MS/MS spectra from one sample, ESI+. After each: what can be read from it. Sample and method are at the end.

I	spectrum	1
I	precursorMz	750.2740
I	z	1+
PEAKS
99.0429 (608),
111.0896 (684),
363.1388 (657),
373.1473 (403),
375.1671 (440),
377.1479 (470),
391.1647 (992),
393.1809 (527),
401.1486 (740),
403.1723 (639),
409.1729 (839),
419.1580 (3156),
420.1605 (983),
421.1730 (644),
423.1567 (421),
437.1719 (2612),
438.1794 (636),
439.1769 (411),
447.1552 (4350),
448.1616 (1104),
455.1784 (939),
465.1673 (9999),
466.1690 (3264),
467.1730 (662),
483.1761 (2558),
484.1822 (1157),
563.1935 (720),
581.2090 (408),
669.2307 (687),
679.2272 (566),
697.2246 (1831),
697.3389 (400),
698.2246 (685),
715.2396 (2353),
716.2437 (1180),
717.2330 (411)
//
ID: Neutral losses: H2O + NH3 to 715.2396. Formula candidates: C39H44NO14+ (score 0.13, explains 97%). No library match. Elutes at 1165 s.

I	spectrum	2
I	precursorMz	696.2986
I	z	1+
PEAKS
55.0560 (8378),
83.0494 (9999) C5H7O+,
121.0620 (2805),
155.0784 (3066),
157.0975 (3886),
167.0840 (2413) C13H11+,
171.0777 (2717),
185.0964 (2363) C13H13O+,
197.0865 (2400),
209.0979 (2685),
223.0793 (3147) C8H15O7+,
225.0864 (5185),
237.0952 (3547) C9H17O7+,
263.1045 (2700) C18H15O2+,
271.1057 (2944) C12H17NO6+•,
319.1308 (2514) C21H19O3+,
321.1297 (2844) C17H21O6+,
333.1585 (2214),
335.1635 (3047) C22H23O3+,
347.1338 (2400) C15H23O9+,
349.1513 (2311) C18H23NO6+•,
350.1553 (2578),
353.1372 (2190) C21H21O5+,
361.1608 (2229) C20H25O6+,
363.1523 (2420) C15H25NO9+•,
364.1771 (2983),
365.1820 (2424) C19H27NO6+•,
367.1589 (4484) C15H27O10+,
373.1445 (2185),
376.1371 (2531) C19H22NO7+,
377.1599 (4033),
381.1792 (2951) C19H27NO7+•,
391.1667 (4506),
409.1724 (3620) C20H27NO8+•,
437.1770 (5512) C22H29O9+,
455.1778 (2644) C21H29NO10+•
//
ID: Tentative composition C37H46NO12+. Elutes at 1150 s.

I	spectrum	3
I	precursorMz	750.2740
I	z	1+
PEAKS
93.0695 (2881) C7H9+,
99.0443 (8568) C5H7O2+,
105.0674 (2929),
119.0847 (2312) C9H11+,
329.1492 (3078),
331.1432 (3130),
333.1472 (2385) C22H21O3+,
335.1583 (3347),
345.1474 (3745) C23H21O3+,
347.1559 (3291) C15H25NO8+•,
349.1506 (2473) C18H23NO6+•,
358.1418 (2527) C23H20NO3+,
359.1394 (2761) C27H19O+,
360.1442 (4711) C19H22NO6+,
361.1459 (3318) C16H25O9+,
363.1669 (4326) C19H25NO6+•,
373.1532 (4843),
374.1600 (2944) C20H24NO6+,
375.1655 (5014),
376.1460 (2983) C12H26NO12+,
377.1562 (3266) C20H25O7+,
389.1383 (2688) C24H21O5+,
391.1689 (8788) C28H23O2+,
392.1654 (4592),
401.1534 (6503) C29H21O2+,
403.1571 (2267) C18H27O10+,
404.1436 (2876) C31H18N+,
405.1402 (3515),
409.1699 (4067) C17H29O11+,
419.1598 (9999) C29H23O3+,
420.1626 (3908),
421.1735 (2644) C21H27NO8+•,
437.1771 (6811) C22H29O9+,
447.1552 (7450) C30H23O4+,
465.1704 (7616),
466.1734 (2553)
//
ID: Tentative composition C39H44NO14+. This scan alone may not settle the call. Elutes at 1163 s.

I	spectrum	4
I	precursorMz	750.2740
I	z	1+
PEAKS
97.0721 (2492),
99.0445 (4628) C5H7O2+,
131.0873 (2934),
167.0776 (2096),
187.0727 (2098),
213.0862 (2422),
223.0700 (7748),
225.0923 (2558),
237.0913 (2481) C16H13O2+,
239.1082 (2120),
361.1528 (2715) C19H23NO6+•,
363.1622 (4563) C16H27O9+,
379.1714 (4870) C20H27O7+,
381.1872 (2639) C20H29O7+,
389.1502 (3559) C28H21O2+,
391.1732 (2307) C21H27O7+,
392.1437 (2568) C30H18N+,
403.1069 (2776),
407.1564 (9999) C20H25NO8+•,
407.2483 (2729),
408.1767 (2256) C24H26NO5+,
409.1719 (4577) C20H27NO8+•,
417.1511 (3296) C22H25O8+,
425.1733 (4279) C28H25O4+,
435.1578 (8476) C29H23O4+,
436.1501 (2099) C28H22NO4+,
437.1772 (3017) C22H29O9+,
453.1773 (5800) C25H27NO7+•,
454.1784 (2575),
455.1766 (2170),
463.1525 (4138) C30H23O5+,
471.1724 (2888) C21H29NO11+•,
481.1653 (5795),
499.1718 (6537) C30H27O7+,
521.1744 (2595) C29H29O9+,
539.1965 (2098) C25H33NO12+•
//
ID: Ion formula C39H44NO14+; adduct and structure open. This scan alone may not settle the call. Elutes at 1152 s.

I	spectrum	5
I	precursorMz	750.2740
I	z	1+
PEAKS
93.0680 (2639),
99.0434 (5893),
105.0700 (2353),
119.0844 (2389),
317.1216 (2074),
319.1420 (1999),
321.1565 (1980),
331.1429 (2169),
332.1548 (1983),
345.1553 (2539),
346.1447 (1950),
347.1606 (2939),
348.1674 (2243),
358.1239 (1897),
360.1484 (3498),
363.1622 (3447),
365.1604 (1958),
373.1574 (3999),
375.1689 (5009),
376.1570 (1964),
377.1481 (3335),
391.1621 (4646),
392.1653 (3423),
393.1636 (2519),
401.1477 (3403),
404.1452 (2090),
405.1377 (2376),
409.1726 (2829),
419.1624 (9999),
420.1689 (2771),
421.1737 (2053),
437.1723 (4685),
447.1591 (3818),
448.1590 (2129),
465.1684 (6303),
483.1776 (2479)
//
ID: Small ions: 105.0700 C8H9+. Formula candidates: C39H44NO14+ (score 0.14, explains 96%). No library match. Elutes at 1164 s.

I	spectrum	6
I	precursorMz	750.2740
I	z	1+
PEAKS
99.0444 (9638) C5H7O2+,
105.0689 (3501) C8H9+,
121.0651 (2676) C8H9O+,
155.0819 (2732),
167.0877 (3620),
169.0997 (2763) C13H13+,
183.0756 (2932),
211.0720 (5351),
223.0717 (7987),
225.0872 (7094),
229.1194 (2800) C15H17O2+,
237.0889 (5009) C16H13O2+,
295.1436 (3208),
297.1510 (2673) C12H25O8+,
333.1593 (2849),
335.1629 (4233) C22H23O3+,
345.1624 (3996) C27H21+,
351.1699 (3789) C26H23O+,
353.1767 (3308) C15H29O9+,
361.1511 (5551) C19H23NO6+•,
363.1601 (3708),
364.1599 (2715) C15H26NO9+,
365.1537 (2666) C26H21O2+,
379.1648 (9999) C27H23O2+,
380.1686 (4191),
389.1446 (5141),
391.1654 (3857) C28H23O2+,
397.1709 (3969),
407.1642 (7167) C28H23O3+,
408.1804 (3759) C24H26NO5+,
409.1716 (2849),
417.1478 (4055) C29H21O3+,
425.1721 (5502) C28H25O4+,
435.1557 (6376) C29H23O4+,
453.1664 (6288) C29H25O5+,
463.1515 (5292) C30H23O5+
//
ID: Ion formula C39H44NO14+; adduct and structure open. Likely class: Prenol lipids. This scan alone may not settle the call. Elutes at 1149 s.

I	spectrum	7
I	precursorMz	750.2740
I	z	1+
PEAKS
93.0685 (607) C7H9+,
99.0433 (525) C5H7O2+,
119.0833 (677),
329.1536 (619) C23H21O2+,
375.1685 (509),
377.1634 (521) C13H29O12+,
391.1641 (1155),
393.1795 (1154),
401.1568 (716) C22H25O7+,
407.1620 (657) C28H23O3+,
409.1761 (625) C28H25O3+,
419.1574 (3474) C21H25NO8+•,
420.1629 (1310),
421.1768 (961) C29H25O3+,
429.1494 (657) C23H25O8+,
435.1576 (742) C29H23O4+,
437.1705 (2964) C29H25O4+,
438.1714 (690),
439.1864 (489) C29H27O4+,
447.1578 (4189) C30H23O4+,
448.1584 (1443),
455.1857 (703),
465.1674 (9999) C30H25O5+,
466.1689 (3261),
467.1643 (1084) C26H27O8+,
483.1783 (2751) C30H27O6+,
484.1785 (867) C22H30NO11+,
545.1986 (537) C28H33O11+,
563.2073 (908) C28H35O12+,
581.2086 (575),
679.2120 (687) C39H35O11+ (loss of H9NO3),
697.2249 (1511) C39H37O12+ (loss of 2 H2O + NH3),
698.2269 (1119) C39H38O12+•,
715.2341 (3108) C39H39O13+ (loss of H2O + NH3),
716.2391 (918),
717.2405 (485)
//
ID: Tentative composition C39H44NO14+. This scan alone may not settle the call. Elutes at 1160 s.

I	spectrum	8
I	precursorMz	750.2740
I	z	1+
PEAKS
99.0434 (8769) C5H7O2+,
105.0697 (3903) C8H9+,
319.1494 (2724),
329.1474 (2693) C15H23NO7+•,
331.1385 (3332) C15H23O8+,
332.1494 (3484) C18H22NO5+,
335.1640 (3242) C22H23O3+,
345.1402 (3488),
347.1617 (3840) C23H23O3+,
348.1695 (2759) C23H24O3+•,
349.1521 (3610) C18H23NO6+•,
357.1595 (3774) C28H21+,
358.1397 (2822),
359.1390 (5009) C27H19O+,
360.1524 (3266) C20H24O6+•,
363.1707 (5068) C27H23O+,
364.1547 (3091) C22H22NO4+,
365.1681 (3186),
373.1551 (4494) C28H21O+,
375.1661 (7255),
377.1444 (5234) C16H25O10+,
379.1577 (3691) C16H27O10+,
381.1773 (3047) C19H27NO7+•,
391.1654 (9999) C28H23O2+,
393.1646 (3730),
401.1462 (9052) C21H23NO7+•,
404.1343 (4138) C20H22NO8+,
405.1503 (3376) C21H25O8+,
409.1767 (3405) C28H25O3+,
419.1602 (9760) C29H23O3+,
420.1690 (3476) C14H30NO13+,
421.1690 (3586) C18H29O11+,
432.1285 (2871) C21H22NO9+,
437.1742 (7280) C29H25O4+,
447.1559 (6762) C30H23O4+,
465.1683 (5405) C30H25O5+
//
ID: Tentative composition C39H44NO14+. This scan alone may not settle the call. Elutes at 1161 s.

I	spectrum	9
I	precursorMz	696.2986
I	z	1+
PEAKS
55.0544 (2524) C4H7+,
83.0498 (9999) C5H7O+,
119.0857 (1317) C9H11+,
169.0934 (1338),
213.0888 (1435) C14H13O2+,
223.0725 (2712) C15H11O2+,
225.0925 (2915),
227.1033 (1315),
237.0887 (2400) C16H13O2+,
239.0962 (1285),
241.0853 (1633) C15H13O3+,
330.1259 (1456) C25H16N+,
331.1304 (1488) C22H19O3+,
335.1397 (1261) C25H19O+,
349.1564 (1568) C26H21O+,
363.1621 (1925) C16H27O9+,
365.1543 (1255) C26H21O2+,
367.1695 (2185) C26H23O2+,
376.1503 (1326),
379.1500 (1293) C23H23O5+,
391.1644 (3466),
392.1689 (1888) C20H26NO7+,
393.1673 (1662) C24H25O5+,
394.1263 (1562) C22H20NO6+,
395.1714 (1637) C23H25NO5+•,
409.1693 (4372) C17H29O11+,
410.1634 (1263) C16H28NO11+,
419.1641 (2394),
437.1738 (4726),
438.1857 (1990),
439.1841 (1715) C21H29NO9+•,
447.1591 (2293),
455.1795 (3518) C29H27O5+,
465.1716 (4509) C23H29O10+,
469.1460 (1383) C25H25O9+,
483.1700 (4978) C22H29NO11+•
//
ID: Tentative composition C37H46NO12+. Elutes at 1151 s.

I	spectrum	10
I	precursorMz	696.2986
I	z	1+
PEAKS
55.0552 (780) C4H7+,
83.0493 (6689) C5H7O+,
217.0881 (841),
225.0885 (1511),
237.0874 (1540),
241.0793 (900),
259.0963 (1140) C15H15O4+,
349.1480 (819) C15H25O9+,
365.1639 (862),
367.1737 (756) C19H27O7+,
373.1484 (980) C17H25O9+,
381.1821 (882) C27H25O2+,
391.1672 (2580),
392.1631 (895),
407.1600 (781),
409.1777 (2912) C28H25O3+,
419.1582 (2213) C21H25NO8+•,
437.1709 (6396),
438.1758 (2710),
439.1901 (1673) C29H27O4+,
447.1521 (1672) C22H25NO9+•,
448.1554 (876),
455.1812 (3923) C29H27O5+,
456.1814 (946),
465.1698 (4470) C23H29O10+,
466.1708 (1282),
467.1589 (879),
473.1920 (977) C29H29O6+,
483.1771 (9999),
484.1853 (2553) C30H28O6+•,
485.1890 (817),
501.1865 (2602) C30H29O7+,
502.1887 (1003),
515.2061 (810),
543.1980 (1175),
561.2104 (882) C32H33O9+
//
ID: Ion formula C37H46NO12+; adduct and structure open. Elutes at 1149 s.

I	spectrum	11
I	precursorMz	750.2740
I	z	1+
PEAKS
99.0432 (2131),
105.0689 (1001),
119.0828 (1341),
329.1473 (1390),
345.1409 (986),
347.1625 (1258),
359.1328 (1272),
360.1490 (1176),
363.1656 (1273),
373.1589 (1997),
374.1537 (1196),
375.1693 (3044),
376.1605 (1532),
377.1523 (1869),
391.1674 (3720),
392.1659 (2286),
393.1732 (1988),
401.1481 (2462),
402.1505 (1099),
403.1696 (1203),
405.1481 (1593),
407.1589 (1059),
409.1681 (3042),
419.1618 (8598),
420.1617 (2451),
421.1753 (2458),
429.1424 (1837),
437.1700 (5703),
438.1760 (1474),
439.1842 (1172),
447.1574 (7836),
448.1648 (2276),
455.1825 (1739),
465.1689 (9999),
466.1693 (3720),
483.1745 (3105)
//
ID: Small ions: 105.0689 C8H9+. Formula candidates: C39H44NO14+ (score 0.13, explains 100%). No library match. Elutes at 1164 s.

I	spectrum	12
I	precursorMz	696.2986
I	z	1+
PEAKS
55.0557 (2668),
83.0499 (9999) C5H7O+,
105.0694 (2773) C8H9+,
111.0877 (2001),
119.0854 (1867) C9H11+,
143.0841 (2223) C11H11+,
155.0828 (2301),
189.0875 (1686),
209.0965 (4038) C15H13O+,
223.0738 (2688) C15H11O2+,
225.0873 (2607),
237.0975 (3098) C9H17O7+,
285.1196 (1745) C13H19NO6+•,
287.1102 (2234) C13H19O7+,
293.1209 (2646) C12H21O8+,
301.1281 (1800) C14H21O7+,
345.1506 (2141) C16H25O8+,
349.1528 (2175) C18H23NO6+•,
363.1154 (1747) C29H15+,
363.1671 (2820) C19H25NO6+•,
365.1467 (2756) C18H23NO7+•,
367.1572 (1752) C15H27O10+,
373.1545 (2195) C28H21O+,
375.1722 (1886) C28H23O+,
376.1502 (1822),
379.1512 (1876) C23H23O5+,
381.1790 (3401) C19H27NO7+•,
391.1691 (3501),
395.1581 (2578) C19H25NO8+•,
409.1719 (3327) C20H27NO8+•,
410.1790 (2040) C20H28NO8+,
419.1519 (2115) C18H27O11+,
427.1763 (1958),
437.1654 (3313) C18H29O12+,
455.1901 (2113) C22H31O10+,
483.1758 (2505)
//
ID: Tentative composition C37H46NO12+. Elutes at 1147 s.

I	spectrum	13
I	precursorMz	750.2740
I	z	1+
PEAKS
93.0714 (975),
99.0450 (2495),
119.0865 (1009),
345.1540 (2322) C16H25O8+,
349.1731 (1007),
359.1388 (1306) C27H19O+,
360.1473 (1008) C12H26NO11+,
361.1583 (979) C27H21O+,
363.1598 (1204),
373.1541 (2710) C28H21O+,
375.1723 (1892) C28H23O+,
376.1646 (1203) C24H24O4+•,
377.1513 (1236) C27H21O2+,
381.1791 (985),
391.1662 (2812) C28H23O2+,
393.1607 (1742),
401.1491 (2549) C29H21O2+,
402.1549 (1120),
403.1618 (1301) C21H25NO7+•,
404.1415 (1271) C31H18N+,
407.1663 (1146) C21H27O8+,
409.1761 (1461) C28H25O3+,
417.1340 (1003),
419.1611 (7035) C29H23O3+,
420.1611 (2934) C21H26NO8+,
421.1785 (1258) C29H25O3+,
429.1478 (1362),
437.1727 (5068) C29H25O4+,
438.1755 (1846),
439.1922 (1199) C22H31O9+,
447.1555 (6591) C30H23O4+,
448.1611 (2644),
455.1925 (2087),
465.1678 (9999) C30H25O5+,
466.1765 (2905) C30H26O5+•,
483.1791 (2763) C30H27O6+
//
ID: Tentative composition C39H44NO14+. This scan alone may not settle the call. Elutes at 1161 s.

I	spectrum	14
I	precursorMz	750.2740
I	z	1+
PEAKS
83.0479 (5580) C5H7O+,
93.0664 (3310),
97.0757 (3186),
99.0445 (4035) C5H7O2+,
119.0889 (3874),
163.0371 (3308) C9H7O3+,
183.0741 (3086),
185.0953 (4475) C13H13O+,
201.0898 (4404) C13H13O2+,
211.0708 (8695),
212.0764 (3025),
213.0857 (3252),
223.0797 (6987) C8H15O7+,
225.0935 (9506),
241.0826 (3593),
241.1159 (3000),
279.0971 (3435),
291.0997 (3286) C19H15O3+,
295.1400 (3139) C15H21NO5+•,
310.1294 (3008) C15H20NO6+,
317.1159 (3230) C21H17O3+,
328.1407 (4055),
333.1588 (5424),
337.1323 (3069),
345.1564 (3132) C19H23NO5+•,
355.1101 (3708) C27H15O+,
363.1678 (6030) C19H25NO6+•,
366.1595 (3330) C26H22O2+•,
379.1570 (3427) C16H27O10+,
381.1848 (4523) C27H25O2+,
393.1666 (6191) C24H25O5+,
397.1604 (3618) C23H25O6+,
407.1636 (9999) C28H23O3+,
418.1456 (4895) C21H24NO8+,
425.1750 (6616) C28H25O4+,
435.1568 (3982) C29H23O4+
//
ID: Tentative composition C39H44NO14+. Elutes at 1152 s.

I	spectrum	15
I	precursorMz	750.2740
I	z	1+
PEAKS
99.0442 (698) C5H7O2+,
111.0899 (799),
375.1671 (746),
377.1565 (535) C20H25O7+,
391.1662 (1326) C28H23O2+,
392.1658 (577),
393.1894 (682) C21H29O7+,
401.1493 (531) C29H21O2+,
403.1704 (501),
405.1447 (612) C28H21O3+,
409.1797 (665) C28H25O3+,
419.1646 (3376) C29H23O3+,
420.1630 (967) C21H26NO8+,
421.1714 (525),
429.1391 (519) C19H25O11+,
437.1732 (2284) C29H25O4+,
438.1798 (637),
439.1875 (434) C29H27O4+,
447.1558 (4170) C30H23O4+,
448.1569 (1677),
455.1790 (515),
465.1656 (9999) C30H25O5+,
466.1699 (3476),
467.1715 (623),
483.1801 (2529),
484.1814 (983),
545.1999 (447) C28H33O11+,
563.2009 (953),
564.1920 (431),
669.2310 (645) C38H37O11+ (loss of CH7NO3),
679.2134 (1075) C39H35O11+ (loss of H9NO3),
680.2195 (456),
697.2228 (1946) C39H37O12+ (loss of 2 H2O + NH3),
698.2277 (762),
715.2373 (2438) C39H39O13+ (loss of H2O + NH3),
716.2383 (984)
//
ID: Tentative composition C39H44NO14+. This scan alone may not settle the call. Elutes at 1164 s.

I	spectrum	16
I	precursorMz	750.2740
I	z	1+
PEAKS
99.0460 (546),
373.1394 (460) C24H21O4+,
375.1654 (508),
377.1484 (464),
391.1656 (1046) C28H23O2+,
392.1379 (406) C12H26NO13+,
393.1771 (413),
401.1537 (513) C29H21O2+,
403.1680 (630) C29H23O2+,
404.1539 (444) C17H26NO10+,
405.1469 (413) C28H21O3+,
409.1731 (751),
419.1617 (2590) C29H23O3+,
420.1695 (721) C14H30NO13+,
421.1780 (623) C29H25O3+,
437.1729 (1938) C29H25O4+,
438.1772 (909),
439.1823 (456),
447.1537 (4121) C30H23O4+,
448.1642 (1608) C15H30NO14+,
453.1632 (427),
455.1846 (1103) C29H27O5+,
465.1660 (9999) C30H25O5+,
466.1718 (3171),
467.1692 (710),
483.1762 (2488) C30H27O6+,
484.1865 (666),
563.2059 (817) C28H35O12+,
581.2048 (605),
669.2360 (537),
679.2104 (554) C39H35O11+ (loss of H9NO3),
697.2176 (1708),
698.2262 (1014),
715.2368 (1977) C39H39O13+ (loss of H2O + NH3),
716.2377 (1101) C39H40O13+•,
717.2521 (402)
//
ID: Ion C39H44NO14+, likely [M+NH4]+ of C39H40O14; structure open. This scan alone may not settle the call. Elutes at 1162 s.

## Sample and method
Species: Sarcandra hainanensis
Mass spectrometer: 6520B Q-TOF LC/MS
Sample: material: plant extract
Project: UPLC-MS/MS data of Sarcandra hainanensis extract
